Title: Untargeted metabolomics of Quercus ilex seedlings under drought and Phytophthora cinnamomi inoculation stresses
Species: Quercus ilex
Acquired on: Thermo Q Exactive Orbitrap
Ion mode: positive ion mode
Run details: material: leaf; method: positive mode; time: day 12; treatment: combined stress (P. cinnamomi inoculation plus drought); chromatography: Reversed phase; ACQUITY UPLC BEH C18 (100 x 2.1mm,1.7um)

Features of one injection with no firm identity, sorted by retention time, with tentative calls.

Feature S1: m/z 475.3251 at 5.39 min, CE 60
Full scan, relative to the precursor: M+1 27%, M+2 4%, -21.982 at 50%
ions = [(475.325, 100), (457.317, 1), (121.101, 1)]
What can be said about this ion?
The ion is C24H44N4NaO4+. Another ion of the same compound would help confirm this.

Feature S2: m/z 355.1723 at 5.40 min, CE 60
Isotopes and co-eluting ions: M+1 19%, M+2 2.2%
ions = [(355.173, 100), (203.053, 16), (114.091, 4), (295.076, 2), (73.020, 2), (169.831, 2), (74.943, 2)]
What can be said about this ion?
Ion C16H28NaO7+, likely [M+Na]+ of C16H28O7; structure open. A better scan would help confirm this.
Peaks: 355.173: precursor; 203.053: C6H12NaO6+
Ranked candidates for C16H28O7 [M+Na]+: 9% 2,6-Fenchanediol 2-O-b-glucoside, CC1(C)C2CC(O)C(C)(C2)C1OC1OC(CO)C(O)C(O)C1O; 6% CC1(C)C2CC(OC3OC(CO)C(O)C(O)C3O)C1(C)CC2O; 5% CC1(C)C2CC(O)C1(C)CC2OC1OC(CO)C(O)C(O)C1O; 3% CC1(C)C2CC(O)C1(C)C(OC1OC(CO)C(O)C(O)C1O)C2; 77% not listed

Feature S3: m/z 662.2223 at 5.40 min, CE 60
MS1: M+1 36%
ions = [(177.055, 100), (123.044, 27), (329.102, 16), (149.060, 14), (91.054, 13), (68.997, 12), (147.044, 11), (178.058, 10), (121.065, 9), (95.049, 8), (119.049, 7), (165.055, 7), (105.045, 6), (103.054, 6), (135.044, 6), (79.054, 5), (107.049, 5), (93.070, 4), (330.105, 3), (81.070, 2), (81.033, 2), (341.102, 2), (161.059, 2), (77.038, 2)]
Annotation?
Tentative composition C35H36NO12+.
Peaks: 329.102: C18H17O6+; 177.055: C10H9O3+; 165.055: C9H9O3+; 149.060: C9H9O2+; 147.044: C9H7O2+; 135.044: C8H7O2+; 123.044: C7H7O2+; 121.065: C8H9O+; 119.049: C8H7O+; 107.049: C7H7O+; 103.054: C8H7+; 95.049: C6H7O+; 91.054: C7H7+; 79.054: C6H7+; 68.997: C3HO2+

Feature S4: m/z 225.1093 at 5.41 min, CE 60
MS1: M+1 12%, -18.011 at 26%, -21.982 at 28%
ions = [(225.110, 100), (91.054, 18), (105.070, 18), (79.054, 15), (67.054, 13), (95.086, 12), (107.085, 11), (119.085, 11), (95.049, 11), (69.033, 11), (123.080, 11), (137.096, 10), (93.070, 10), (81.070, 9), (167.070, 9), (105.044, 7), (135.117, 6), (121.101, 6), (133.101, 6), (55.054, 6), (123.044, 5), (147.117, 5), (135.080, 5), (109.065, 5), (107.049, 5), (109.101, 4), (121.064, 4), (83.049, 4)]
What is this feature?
Ion C10H18NaO4+, likely [M+Na]+ of C10H18O4; structure open. A better scan would help confirm this.
Peaks: 225.110: precursor; 137.096: C9H13O+; 135.080: C9H11O+; 133.101: C10H13+; 123.080: C8H11O+; 123.044: C7H7O2+; 121.101: C9H13+; 121.064: C8H9O+; 119.085: C9H11+; 109.101: C8H13+; 109.065: C7H9O+; 107.085: C8H11+; 107.049: C7H7O+; 105.070: C8H9+; 95.086: C7H11+; 95.049: C6H7O+; 93.070: C7H9+; 91.054: C7H7+; 83.049: C5H7O+; 81.070: C6H9+; 79.054: C6H7+; 69.033: C4H5O+; 67.054: C5H7+; 55.054: C4H7+

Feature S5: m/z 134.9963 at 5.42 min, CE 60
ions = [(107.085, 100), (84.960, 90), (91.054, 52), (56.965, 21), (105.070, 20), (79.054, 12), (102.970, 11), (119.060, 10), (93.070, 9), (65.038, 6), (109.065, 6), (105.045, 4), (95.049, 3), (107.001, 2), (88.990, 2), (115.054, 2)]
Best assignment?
Likely calcium adduct ion: CaC2H7O4+. A better scan would help confirm this. The spectrum may be mixed.

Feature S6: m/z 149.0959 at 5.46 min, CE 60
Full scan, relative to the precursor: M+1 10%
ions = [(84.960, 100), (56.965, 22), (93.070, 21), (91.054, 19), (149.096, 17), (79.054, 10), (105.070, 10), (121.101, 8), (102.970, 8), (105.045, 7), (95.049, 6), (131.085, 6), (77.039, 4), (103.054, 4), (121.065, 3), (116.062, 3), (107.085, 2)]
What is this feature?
The ion is C10H13O+. Much of the strong signal is not assigned to this ion.

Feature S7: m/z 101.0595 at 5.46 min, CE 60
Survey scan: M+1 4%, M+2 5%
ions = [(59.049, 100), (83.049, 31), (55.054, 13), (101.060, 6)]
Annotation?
The ion is C5H9O2+.
Peaks: 101.060: precursor; 83.049: C5H7O+; 59.049: C3H7O+; 55.054: C4H7+
Ranked candidates: 30% 3-hydroxyisovaleric acid, CC(C)(O)CC(=O)O as [M+H-H2O]+; 7% Acetylacetone, CC(=O)CC(C)=O as [M+H]+; 4% CCC(=O)C(C)=O as [M+H]+; 3% 5-valerolactone, O=C1CCCCO1 as [M+H]+; 56% not listed

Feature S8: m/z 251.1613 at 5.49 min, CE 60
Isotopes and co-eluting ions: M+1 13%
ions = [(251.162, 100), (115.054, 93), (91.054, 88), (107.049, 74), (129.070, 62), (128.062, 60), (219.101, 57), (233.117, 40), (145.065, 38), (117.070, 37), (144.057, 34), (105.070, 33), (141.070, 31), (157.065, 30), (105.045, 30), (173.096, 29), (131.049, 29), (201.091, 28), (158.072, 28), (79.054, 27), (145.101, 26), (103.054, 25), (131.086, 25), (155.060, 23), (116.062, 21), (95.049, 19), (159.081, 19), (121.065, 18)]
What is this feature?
Unassigned.

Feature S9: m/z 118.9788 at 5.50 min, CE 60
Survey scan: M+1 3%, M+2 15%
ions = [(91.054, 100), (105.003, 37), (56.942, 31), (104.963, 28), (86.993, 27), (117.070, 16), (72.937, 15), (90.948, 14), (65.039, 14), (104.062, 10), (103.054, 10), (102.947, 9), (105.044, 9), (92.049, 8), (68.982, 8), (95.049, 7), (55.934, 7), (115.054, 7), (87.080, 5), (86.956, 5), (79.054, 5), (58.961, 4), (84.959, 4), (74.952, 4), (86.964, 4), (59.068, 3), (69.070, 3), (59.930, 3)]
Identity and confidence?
Losses from the precursor: C2H4 to 90.948, C2H6O to 72.937.

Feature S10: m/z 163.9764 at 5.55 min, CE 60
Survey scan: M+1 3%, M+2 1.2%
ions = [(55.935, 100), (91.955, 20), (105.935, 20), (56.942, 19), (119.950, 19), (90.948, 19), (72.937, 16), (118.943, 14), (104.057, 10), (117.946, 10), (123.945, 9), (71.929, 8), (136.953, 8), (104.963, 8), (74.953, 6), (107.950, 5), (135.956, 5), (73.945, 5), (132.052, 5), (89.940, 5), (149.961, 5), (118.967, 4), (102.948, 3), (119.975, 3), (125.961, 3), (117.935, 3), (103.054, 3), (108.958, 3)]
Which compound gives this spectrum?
Likely inorganic or metal-containing ion.

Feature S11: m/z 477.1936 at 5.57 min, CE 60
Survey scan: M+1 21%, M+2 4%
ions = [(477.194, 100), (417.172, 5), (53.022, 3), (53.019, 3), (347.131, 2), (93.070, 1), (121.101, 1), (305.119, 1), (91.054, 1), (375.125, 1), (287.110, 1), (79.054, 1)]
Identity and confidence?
Tentative composition C19H34NaO12+.
Peaks: 477.194: precursor; 417.172: C17H30NaO10+; 375.125: C14H24NaO10+; 347.131: C13H24NaO9+; 287.110: C11H20NaO7+; 121.101: C9H13+; 93.070: C7H9+; 91.054: C7H7+; 79.054: C6H7+

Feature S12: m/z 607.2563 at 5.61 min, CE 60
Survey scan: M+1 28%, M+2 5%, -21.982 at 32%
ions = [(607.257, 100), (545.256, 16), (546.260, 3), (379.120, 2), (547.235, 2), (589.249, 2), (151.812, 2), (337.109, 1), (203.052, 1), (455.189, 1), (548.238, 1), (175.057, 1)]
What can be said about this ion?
Tentative composition C25H44NaO15+.
Peaks: 607.257: precursor; 547.235: C23H40NaO13+; 545.256: C24H42NaO12+; 379.120: C13H24NaO11+; 337.109: C11H22NaO10+; 203.052: C6H12NaO6+

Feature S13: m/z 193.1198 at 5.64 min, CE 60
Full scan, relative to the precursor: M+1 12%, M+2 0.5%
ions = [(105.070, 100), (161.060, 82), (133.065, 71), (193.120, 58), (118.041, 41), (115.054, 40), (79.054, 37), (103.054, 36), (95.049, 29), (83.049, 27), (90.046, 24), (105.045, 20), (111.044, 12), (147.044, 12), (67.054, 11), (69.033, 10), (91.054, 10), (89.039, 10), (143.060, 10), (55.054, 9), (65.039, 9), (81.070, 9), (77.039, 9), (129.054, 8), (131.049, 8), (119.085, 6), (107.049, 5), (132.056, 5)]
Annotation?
Ion C10H18NaO2+, likely [M+Na]+ of C10H18O2; structure open.

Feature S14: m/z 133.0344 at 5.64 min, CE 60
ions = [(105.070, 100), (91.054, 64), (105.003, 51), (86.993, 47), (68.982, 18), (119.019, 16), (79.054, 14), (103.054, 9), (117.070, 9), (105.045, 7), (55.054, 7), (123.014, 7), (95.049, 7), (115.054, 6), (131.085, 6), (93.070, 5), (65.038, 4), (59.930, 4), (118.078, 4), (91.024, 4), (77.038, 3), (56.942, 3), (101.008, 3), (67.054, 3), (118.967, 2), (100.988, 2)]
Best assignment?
Likely magnesium adduct ion: MgC3H9O4+. The spectrum may be mixed.

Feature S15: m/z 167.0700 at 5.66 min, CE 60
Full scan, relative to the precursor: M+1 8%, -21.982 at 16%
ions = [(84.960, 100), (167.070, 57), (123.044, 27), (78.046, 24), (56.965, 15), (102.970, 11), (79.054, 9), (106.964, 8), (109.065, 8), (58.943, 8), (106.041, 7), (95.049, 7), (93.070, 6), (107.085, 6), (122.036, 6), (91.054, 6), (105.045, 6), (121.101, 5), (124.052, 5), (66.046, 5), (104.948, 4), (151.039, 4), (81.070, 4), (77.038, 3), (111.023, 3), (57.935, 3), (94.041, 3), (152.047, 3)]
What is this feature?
The ion is C9H11O3+. Much of the strong signal is not assigned to this ion.
